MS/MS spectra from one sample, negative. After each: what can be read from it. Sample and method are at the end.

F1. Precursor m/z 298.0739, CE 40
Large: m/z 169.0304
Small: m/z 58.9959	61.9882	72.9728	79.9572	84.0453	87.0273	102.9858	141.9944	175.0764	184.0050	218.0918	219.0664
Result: Neutral losses: C5H7NO3 to 169.0304. Tentative formulas, best first: C13H16NO5S-, score 0.16. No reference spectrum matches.

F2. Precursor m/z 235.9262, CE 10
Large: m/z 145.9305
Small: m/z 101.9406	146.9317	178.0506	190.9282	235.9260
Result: Reads as inorganic or metal-containing ion. This scan alone may not settle the call. Estimated probability 0.78.

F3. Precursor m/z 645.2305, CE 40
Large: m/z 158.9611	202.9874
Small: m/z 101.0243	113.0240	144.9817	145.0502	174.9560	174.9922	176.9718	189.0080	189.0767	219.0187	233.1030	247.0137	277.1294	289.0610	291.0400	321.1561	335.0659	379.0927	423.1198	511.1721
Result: Low-mass fragments fit 113.0240 C5H5O3-, 101.0243 C4H5O3-. No formula scored well. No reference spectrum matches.

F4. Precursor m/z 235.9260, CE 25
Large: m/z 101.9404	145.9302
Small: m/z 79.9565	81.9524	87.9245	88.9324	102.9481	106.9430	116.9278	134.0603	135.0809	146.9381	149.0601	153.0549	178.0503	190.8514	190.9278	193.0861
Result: Reads as inorganic or metal-containing ion. Estimated probability 0.80.

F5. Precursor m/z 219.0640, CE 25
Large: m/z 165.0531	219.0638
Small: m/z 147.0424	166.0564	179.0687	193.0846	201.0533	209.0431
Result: Tentative formulas, best first: C8H15N2OS2-, score 0.32. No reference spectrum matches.

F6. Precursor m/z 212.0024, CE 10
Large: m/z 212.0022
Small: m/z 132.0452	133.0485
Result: [M-H]- of C8H7NO4S, probably Indoxyl sulfate, O=S(=O)(O)Oc1c[nH]c2ccccc12. Estimated probability 0.72.
Ranked candidates for C8H7NO4S [M-H]-: 0.72 Indoxyl sulfate, O=S(=O)(O)Oc1c[nH]c2ccccc12 | 0.28 not listed
Assigned peaks: 212.0022 = C8H6NO4S- (precursor) | 132.0452 = C8H6NO- (*Oc1c[nH]c2ccccc12)

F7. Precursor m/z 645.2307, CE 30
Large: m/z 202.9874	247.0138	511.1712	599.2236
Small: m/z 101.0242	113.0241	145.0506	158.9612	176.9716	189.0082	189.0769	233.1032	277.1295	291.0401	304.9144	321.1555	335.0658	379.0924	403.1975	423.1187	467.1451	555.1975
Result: Neutral losses: CH2O2 to 599.2236. Low-mass fragments fit 101.0242 C4H5O3-. No formula scored well. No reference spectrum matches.

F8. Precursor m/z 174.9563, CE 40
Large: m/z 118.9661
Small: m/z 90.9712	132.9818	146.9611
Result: Reads as inorganic or metal-containing ion. Estimated probability 0.80.

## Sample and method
Organism listed for the study: Homo sapiens
Study: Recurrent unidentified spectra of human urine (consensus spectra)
